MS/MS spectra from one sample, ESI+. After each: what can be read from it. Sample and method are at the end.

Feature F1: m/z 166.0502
121.0644	1
138.0547	3	C7H8NO2+ loss of CO
138.0905	1
138.1013	1
148.0390	8	C8H6NO2+ loss of H2O
148.0750	1
166.0497	100	precursor
Ion formula probably C8H8NO3+. Eluted at 0.9 min.
Chance of each structure for C8H7NO3 [M+H]+: Formylanthranilic acid, O=CNc1ccccc1C(=O)O (0.06); 2-Hydroxy-4H-benzo[1,4]oxazin-3-one, O=C1Nc2ccccc2OC1O (0.04); none of these (0.90)

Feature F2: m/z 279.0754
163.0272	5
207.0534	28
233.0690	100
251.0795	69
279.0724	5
Reads as metal adduct ion. Eluted at 1.5 min.

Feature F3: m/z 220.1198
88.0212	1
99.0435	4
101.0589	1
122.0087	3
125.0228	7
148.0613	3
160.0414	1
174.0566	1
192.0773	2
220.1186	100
Fragments with one fitting formula: 148.0613 C6H6N5+. Eluted at 0.9 min.

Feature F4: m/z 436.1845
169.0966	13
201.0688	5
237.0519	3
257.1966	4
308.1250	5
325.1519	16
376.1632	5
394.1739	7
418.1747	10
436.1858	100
Fragments with one fitting formula: 169.0966 C8H13N2O2+. Formula candidates: C16H30N5O7S+ (score 0.13, explains 100%). Eluted at 1.1 min.

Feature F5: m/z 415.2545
87.0440	6	C4H7O2+
89.0593	100	C4H9O2+
107.0696	8	C4H11O3+
133.0855	81	C6H13O3+
177.1114	13	C8H17O4+
Tentatively Nonaethylene glycol, OCCOCCOCCOCCOCCOCCOCCOCCOCCO (C18H38O10, [M+H]+). Class: Organooxygen compounds. Eluted at 0.3 min.
Chance of each structure for C18H38O10 [M+H]+: Nonaethylene glycol, OCCOCCOCCOCCOCCOCCOCCOCCOCCO (0.58); none of these (0.42)

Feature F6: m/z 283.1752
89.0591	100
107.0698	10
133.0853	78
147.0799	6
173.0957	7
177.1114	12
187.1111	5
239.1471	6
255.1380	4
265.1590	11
Formula candidates: C12H27O7+ (score 0.69, explains 60%). The first would be C12H26O7 as [M+H]+. Under C12H27O7+: assigned ions: 239.1471 C10H23O6+, 177.1114 C8H17O4+, 147.0799 C10H11O+, 133.0853 C6H13O3+, 107.0698 C4H11O3+, 89.0591 C4H9O2+. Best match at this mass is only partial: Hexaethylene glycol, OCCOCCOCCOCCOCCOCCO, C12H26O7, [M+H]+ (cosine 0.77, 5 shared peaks). Eluted at 0.2 min.

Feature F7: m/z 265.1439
191.1059	44	C12H15O2+ loss of C3H6O2
205.0851	47	C12H13O3+ loss of C3H8O
205.1216	60	C13H17O2+ loss of C2H4O2
219.1008	40	C13H15O3+ loss of C2H6O
219.1372	73	C14H19O2+ loss of CH2O2
219.1736	38
233.1169	44	C14H17O3+ loss of CH4O
247.1311	76	C15H19O3+ loss of H2O
247.1676	61
265.1420	100	precursor
Likely formula C15H20O4 ([M+H]+, ion C15H21O4+). Eluted at 0.4 min.

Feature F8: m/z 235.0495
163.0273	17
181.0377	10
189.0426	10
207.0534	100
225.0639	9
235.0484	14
Reads as metal adduct ion. Eluted at 1.0 min.

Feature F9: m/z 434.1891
169.0968	18	C8H13N2O2+
201.0689	12
257.1967	4	C12H25N4O2+
306.1299	5	C12H24N3O2S2+
323.1564	17	C12H27N4O2S2+
374.1674	5	C15H28N5O2S2+ loss of C2H4O2
392.1779	7	C15H30N5O3S2+ loss of C2H2O
416.1781	10	C17H30N5O3S2+ loss of H2O
417.1635	4
434.1884	100	precursor
Likely formula C17H31N5O4S2 ([M+H]+, ion C17H32N5O4S2+). A better scan would help confirm this. Eluted at 0.6 min.

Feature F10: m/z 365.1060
84.0805	10
85.0281	20	C4H5O2+
99.0434	9	C5H7O2+
130.0857	10
144.1015	10
160.1328	41
185.0803	100	C9H13O4+
232.1533	34
319.1339	8
347.1235	15
Likely formula C12H22O11 ([M+Na]+, ion C12H22NaO11+). A better scan would help confirm this. Eluted at 0.6 min.

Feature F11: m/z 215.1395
86.0944	47
86.0996	10
130.0495	5	C5H8NO3+ loss of C5H11N
139.0722	11
169.0964	4	C8H13N2O2+ loss of C2H6O
169.1330	10	C9H17N2O+ loss of CH2O2
198.1119	100	C10H16NO3+ loss of NH3
215.1393	55	precursor
Composition C10H19N2O3+; not identified further. A better scan would help confirm this. Eluted at 1.8 min.

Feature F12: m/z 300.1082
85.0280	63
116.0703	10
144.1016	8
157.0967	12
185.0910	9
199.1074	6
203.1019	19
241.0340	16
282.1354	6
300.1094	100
Neutral losses: C3H9N to 241.0340. Fragments with one fitting formula: 157.0967 C7H13N2O2+, 144.1016 C7H14NO2+, 116.0703 C5H10NO2+, 85.0280 C4H5O2+. Eluted at 0.9 min.

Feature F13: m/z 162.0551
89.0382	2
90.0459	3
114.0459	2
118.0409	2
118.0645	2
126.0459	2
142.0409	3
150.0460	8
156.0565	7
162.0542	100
Composition C9H8NO2+; not identified further. Eluted at 0.3 min.

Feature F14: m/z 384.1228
160.0420	45	C6H10NO2S+
183.0580	8	C8H11N2OS+
189.0686	100
191.0808	10	C10H11N2O2+
229.0637	10	C9H13N2O3S+
252.0705	8
277.0994	13	C14H17N2O2S+
295.1094	8	C14H19N2O3S+ loss of C2H3NO3
305.0950	13	C15H17N2O3S+ loss of CH5NO3
323.1049	53	C15H19N2O4S+ loss of CH3NO2
[M+H]+ of C16H21N3O6S; a weak lead is amoxicilloic acid, CC1(C)SC(C(NC(=O)C(N)c2ccc(O)cc2)C(=O)O)NC1C(=O)O or something close to it. Eluted at 1.1 min.
Chance of each structure for C16H21N3O6S [M+H]+: amoxicilloic acid, CC1(C)SC(C(NC(=O)C(N)c2ccc(O)cc2)C(=O)O)NC1C(=O)O (0.52); CC(C)(S)C(N=CC(NC(=O)C(N)c1ccc(O)cc1)C(=O)O)C(=O)O (0.05); none of these (0.43)

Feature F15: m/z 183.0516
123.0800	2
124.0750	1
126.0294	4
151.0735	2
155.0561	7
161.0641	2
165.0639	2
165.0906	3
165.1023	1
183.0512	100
Likely formula C6H6N4O3 ([M+H]+, ion C6H7N4O3+). Eluted at 1.0 min.

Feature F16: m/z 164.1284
102.0908	1	C5H12NO+ loss of C2H6O2
120.1014	3	C5H14NO2+ loss of C2H4O
140.0614	1
164.1275	100	precursor
[M]+ of C7H18NO3, probably tris(2-hydroxyethyl)-methylazanium, C[N+](CCO)(CCO)CCO. Class: Organonitrogen compounds. Eluted at 0.6 min.
Chance of each structure for C7H18NO3 [M]+: tris(2-hydroxyethyl)-methylazanium, C[N+](CCO)(CCO)CCO (0.77); none of these (0.23)

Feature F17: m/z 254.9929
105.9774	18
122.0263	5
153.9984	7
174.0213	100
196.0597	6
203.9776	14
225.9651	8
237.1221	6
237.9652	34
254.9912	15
Reads as calcium adduct ion (CaC8H6N3O3Na+). Eluted at 2.0 min.

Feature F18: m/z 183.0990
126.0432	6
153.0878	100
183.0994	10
Neutral losses: CH2O to 153.0878. Formula candidates: C8H16NaO3+ (score 0.23, explains 57%). Eluted at 1.6 min.

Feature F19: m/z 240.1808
89.0592	28	C4H9O2+
103.0385	9	C4H7O3+
107.0698	5	C4H11O3+
118.9614	5
126.0431	12
133.0854	29
151.0960	7	C6H15O4+ loss of C4H11NO
177.1119	7	C8H17O4+ loss of C2H9NO
194.0803	18
195.1222	100	C8H19O5+ loss of C2H7N
Likely formula C10H22O5 ([M+NH4]+, ion C10H26NO5+). A better scan would help confirm this. Eluted at 1.6 min.
Chance of each structure for C10H22O5 [M+NH4]+: 3,6,9,12-Tetraoxatetradecan-1-ol, CCOCCOCCOCCOCCO (0.35); none of these (0.65)

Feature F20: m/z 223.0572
88.0211	100	C3H6NS+
102.0545	8	C4H8NO2+
117.0541	8
205.0837	6
206.0299	92	C7H12NO2S2+ loss of NH3
223.0583	10	precursor
Tentatively 2-amino-4-(dimethylcarbamothioylsulfanyl)butanoic acid, CN(C)C(=S)SCCC(N)C(=O)O (C7H14N2O2S2, [M+H]+). Eluted at 1.7 min.
Chance of each structure for C7H14N2O2S2 [M+H]+: 2-amino-4-(dimethylcarbamothioylsulfanyl)butanoic acid, CN(C)C(=S)SCCC(N)C(=O)O (0.53); none of these (0.47)

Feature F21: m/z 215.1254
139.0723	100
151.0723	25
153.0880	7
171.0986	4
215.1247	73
[M+H]+ of C7H14N6O2; a weak lead is 2-N,4-N-bis(methoxymethyl)-1,3,5-triazine-2,4,6-triamine, COCNc1nc(N)nc(NCOC)n1 or something close to it. Eluted at 1.5 min.
Chance of each structure for C7H14N6O2 [M+H]+: 2-N,2-N-bis(methoxymethyl)-1,3,5-triazine-2,4,6-triamine, COCN(COC)c1nc(N)nc(N)n1 (0.30); 2-N,4-N-bis(methoxymethyl)-1,3,5-triazine-2,4,6-triamine, COCNc1nc(N)nc(NCOC)n1 (0.30); none of these (0.40)

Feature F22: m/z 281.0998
120.0651	9	C4H10NO3+
136.0613	100	C5H6N5+
162.0406	71	C6H4N5O+
281.0983	11	precursor
Tentatively 3-hydroxy-2-(7H-purin-6-ylcarbamoylamino)butanoic acid, CC(O)C(NC(=O)Nc1ncnc2nc[nH]c12)C(=O)O (C10H12N6O4, [M+H]+). Eluted at 2.1 min.
Chance of each structure for C10H12N6O4 [M+H]+: 3-hydroxy-2-(7H-purin-6-ylcarbamoylamino)butanoic acid, CC(O)C(NC(=O)Nc1ncnc2nc[nH]c12)C(=O)O (0.66); none of these (0.34)

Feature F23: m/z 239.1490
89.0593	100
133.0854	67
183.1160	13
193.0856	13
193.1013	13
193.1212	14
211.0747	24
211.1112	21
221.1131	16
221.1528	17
Fragments with one fitting formula: 133.0854 C6H13O3+, 89.0593 C4H9O2+. Eluted at 0.5 min.

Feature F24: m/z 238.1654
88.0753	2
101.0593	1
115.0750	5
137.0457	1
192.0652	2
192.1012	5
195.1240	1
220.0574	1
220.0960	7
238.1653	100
Composition C10H24NO5+; not identified further. A better scan would help confirm this. Eluted at 1.2 min.

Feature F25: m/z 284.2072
89.0593	54	C4H9O2+
100.0754	22
133.0857	78	C6H13O3+
140.0334	14
169.1328	16
170.1364	31
187.1076	20
239.1485	100	C10H23O6+ loss of C2H7N
266.1116	21
266.1385	24
Composition C12H30NO6+; not identified further. Class: Organooxygen compounds. A better scan would help confirm this. Eluted at 1.2 min.

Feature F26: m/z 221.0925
130.0647	4	C9H8N+ loss of C2H5NO3
158.0596	8	C10H8NO+ loss of CH5NO2
175.0862	100	C10H11N2O+ loss of CH2O2
204.0650	6	C11H10NO3+ loss of NH3
221.0915	41	precursor
Tentatively Oxindolylalanine, NC(CC1C(=O)Nc2ccccc21)C(=O)O (C11H12N2O3, [M+H]+). Class: Indoles and derivatives. Eluted at 1.4 min.
Chance of each structure for C11H12N2O3 [M+H]+: Oxindolylalanine, NC(CC1C(=O)Nc2ccccc21)C(=O)O (0.64); O=C(O)C1CC2c3ccccc3NOC2N1 (0.04); 2-(3-amino-2-oxo-3,4-dihydro-1H-quinolin-4-yl)acetic acid, NC1C(=O)Nc2ccccc2C1CC(=O)O (0.04); O=C(O)C1CC2(O)c3ccccc3NC2N1 (0.03); none of these (0.25)

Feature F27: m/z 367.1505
160.0422	33
188.0701	25	C11H10NO2+
189.0687	52	C15H9+
202.0857	23	C12H12NO2+
229.0966	50	C13H13N2O2+
230.0806	100	C13H12NO3+
247.1071	51	C13H15N2O3+
332.1121	40	C17H18NO6+ loss of H2O + NH3
350.1228	23	C17H20NO7+ loss of NH3
367.1494	28	precursor
[M+H]+ of C17H22N2O7; probably 1-beta-D-Glucopyranosyl-L-tryptophan, NC(Cc1cn(C2OC(CO)C(O)C(O)C2O)c2ccccc12)C(=O)O or a near isomer. Eluted at 1.2 min.
Chance of each structure for C17H22N2O7 [M+H]+: Tryptophan 2-C-mannoside, NC(Cc1c(C2OC(CO)C(O)C(O)C2O)[nH]c2ccccc12)C(=O)O (0.30); O=C(O)C1Cc2c([nH]c3ccccc23)C(C(O)C(O)C(O)C(O)CO)N1 (0.12); 1-beta-D-Glucopyranosyl-L-tryptophan, NC(Cc1cn(C2OC(CO)C(O)C(O)C2O)c2ccccc12)C(=O)O (0.10); none of these (0.48)

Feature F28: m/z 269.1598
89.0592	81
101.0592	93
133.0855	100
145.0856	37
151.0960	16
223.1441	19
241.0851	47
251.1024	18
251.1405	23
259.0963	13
Fragments with one fitting formula: 151.0960 C6H15O4+, 133.0855 C6H13O3+, 89.0592 C4H9O2+. Eluted at 2.0 min.

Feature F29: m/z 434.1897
169.0968	17	C8H13N2O2+
201.0688	10
257.1967	4	C12H25N4O2+
289.1687	4	C12H25N4O2S+
306.1299	5	C12H24N3O2S2+
323.1563	16	C12H27N4O2S2+
374.1674	5	C15H28N5O2S2+ loss of C2H4O2
392.1778	7	C15H30N5O3S2+ loss of C2H2O
416.1778	10	C17H30N5O3S2+ loss of H2O
434.1881	100	precursor
Ion formula probably C17H32N5O4S2+. A better scan would help confirm this. Eluted at 1.2 min.

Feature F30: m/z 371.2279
89.0592	100	C4H9O2+
133.0854	90	C6H13O3+
135.1162	10	C10H15+
161.1319	9	C12H17+
177.1119	15	C8H17O4+
215.1788	13
235.1689	11	C15H23O2+
261.1839	12
275.1995	10
339.2675	11
Ion formula probably C16H35O9+. Eluted at 0.2 min.

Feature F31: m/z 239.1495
89.0591	100	C4H9O2+
107.0696	7	C4H11O3+
133.0853	63	C6H13O3+
151.0960	7	C6H15O4+ loss of C4H8O2
177.1117	7	C8H17O4+ loss of C2H6O2
193.0425	7
193.0967	5
196.1152	5
221.0913	7
221.1521	4
Likely formula C10H22O6 ([M+H]+, ion C10H23O6+). A better scan would help confirm this. Eluted at 1.4 min.
Chance of each structure for C10H22O6 [M+H]+: pentaethylene glycol, OCCOCCOCCOCCOCCO (0.35); none of these (0.65)

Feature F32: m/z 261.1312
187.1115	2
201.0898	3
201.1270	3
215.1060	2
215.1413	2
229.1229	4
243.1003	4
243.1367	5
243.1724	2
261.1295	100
Not annotated. Eluted at 0.6 min.

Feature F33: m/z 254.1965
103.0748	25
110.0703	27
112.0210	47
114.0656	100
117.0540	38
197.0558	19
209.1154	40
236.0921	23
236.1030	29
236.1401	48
Ion formula probably C11H28NO5+. A better scan would help confirm this. Eluted at 0.8 min.

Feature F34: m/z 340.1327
147.1123	9	C6H15N2O2+
166.0718	8
189.0686	100	C7H13N2O2S+
204.1337	9	C8H18N3O3+
229.0634	12	C9H13N2O3S+
277.0993	8	C14H17N2O2S+ loss of CH5NO2
295.1107	9	C14H19N2O3S+ loss of CH3NO
305.0943	11	C15H17N2O3S+ loss of H2O + NH3
322.1338	14
323.1049	79	C15H19N2O4S+ loss of NH3
Tentatively CC1(C)SC(CNC(=O)C(N)c2ccc(O)cc2)NC1C(=O)O (C15H21N3O4S, [M+H]+). Class: Carboxylic acids and derivatives. Eluted at 1.9 min.
Chance of each structure for C15H21N3O4S [M+H]+: CC1(C)SC(CNC(=O)C(N)c2ccc(O)cc2)NC1C(=O)O (0.70); none of these (0.30)

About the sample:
Source given for the study: environmental samples
Acquired on: LTQ Orbitrap Elite
Study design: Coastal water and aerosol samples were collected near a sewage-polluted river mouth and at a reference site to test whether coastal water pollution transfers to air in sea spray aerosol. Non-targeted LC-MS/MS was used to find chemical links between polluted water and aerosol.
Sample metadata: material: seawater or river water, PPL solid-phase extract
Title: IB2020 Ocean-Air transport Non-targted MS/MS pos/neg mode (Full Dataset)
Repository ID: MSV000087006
